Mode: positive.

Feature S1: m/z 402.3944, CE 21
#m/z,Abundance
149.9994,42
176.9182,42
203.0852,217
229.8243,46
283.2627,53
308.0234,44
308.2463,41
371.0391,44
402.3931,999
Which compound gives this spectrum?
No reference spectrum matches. Tentative formulas, best first: C24H52NO3+, score 0.11. RT = 264 s

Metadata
Organism: Homo sapiens; human cytomegalovirus
MS platform: Thermo Orbitrap Exploris 240
Study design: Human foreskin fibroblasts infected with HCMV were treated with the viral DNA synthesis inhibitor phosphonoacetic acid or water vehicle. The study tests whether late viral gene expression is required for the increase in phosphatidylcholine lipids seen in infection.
Treatment: HCMV infection with phosphonoacetic acid
Dose: 100 ug/mL
Time: 72 hours post infection
Strain: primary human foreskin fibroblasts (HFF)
Material: cultured primary fibroblast cells
Method: positive mode, reversed phase C18
Project: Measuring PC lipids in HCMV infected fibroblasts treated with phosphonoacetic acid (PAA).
